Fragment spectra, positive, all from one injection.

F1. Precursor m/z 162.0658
(51.0230 | 42)[C4H3+] (52.0182 | 46)[C3H2N+] (52.0284 | 31) (53.0393 | 15)[C4H5+] (55.9341 | 100) (56.0486 | 23) (60.9866 | 13) (63.9437 | 21) (64.0166 | 20) (65.0384 | 23)[C5H5+ (C3H3N3O lost)] (66.0329 | 43)[C4H4N+ (C4H4N2O lost)] (69.0423 | 15) (72.9373 | 24) (77.0378 | 29)[C6H5+ (C2H3N3O lost)] (81.9373 | 16) (81.9586 | 20) (91.0283 | 55)[C5H3N2+ (C3H5NO lost)] (93.0444 | 60)[C5H5N2+ (C3H3NO lost)] (94.0414 | 14)[C6H6O+•] (103.0299 | 12) (103.0540 | 28) (120.0562 | 23)[C6H6N3+ (C2H2O lost)]
Best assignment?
Tentative composition C8H8N3O+. (p = 0.59). Observed at 104 s.

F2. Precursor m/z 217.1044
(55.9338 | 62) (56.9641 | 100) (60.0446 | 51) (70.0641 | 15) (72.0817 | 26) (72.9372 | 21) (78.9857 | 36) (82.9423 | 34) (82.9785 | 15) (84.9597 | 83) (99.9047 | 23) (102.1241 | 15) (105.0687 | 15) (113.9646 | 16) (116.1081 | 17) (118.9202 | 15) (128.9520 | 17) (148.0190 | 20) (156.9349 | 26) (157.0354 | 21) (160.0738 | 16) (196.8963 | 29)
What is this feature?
By mass alone: 60.0446 C2H6NO+. No formula scored well. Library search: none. Observed at 100 s.

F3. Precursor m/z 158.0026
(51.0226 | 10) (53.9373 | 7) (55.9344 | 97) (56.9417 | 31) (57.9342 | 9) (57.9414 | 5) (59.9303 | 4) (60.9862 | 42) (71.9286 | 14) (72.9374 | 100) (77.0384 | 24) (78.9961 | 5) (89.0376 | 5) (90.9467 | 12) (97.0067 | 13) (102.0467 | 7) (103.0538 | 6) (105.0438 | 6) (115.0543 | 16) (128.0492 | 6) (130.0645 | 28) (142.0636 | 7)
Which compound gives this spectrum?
Likely inorganic or metal-containing ion. (p = 0.80). Observed at 110 s.

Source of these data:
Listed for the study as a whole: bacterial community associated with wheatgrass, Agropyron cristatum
Instrument: Agilent iFunnel 6550 Q-ToF LC/MS System
Study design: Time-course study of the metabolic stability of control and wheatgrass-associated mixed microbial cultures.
Preparation in this study: Agilent Eclipse C18 column (1.8 um, 2.1x50 mm), water/acetonitrile gradient with 0.1% formic acid, 2-98% in 18 min, 0.4 mL/min; Agilent 6550 Q-ToF, positive mode MS/MS.
Material: mixed microbial culture
Study: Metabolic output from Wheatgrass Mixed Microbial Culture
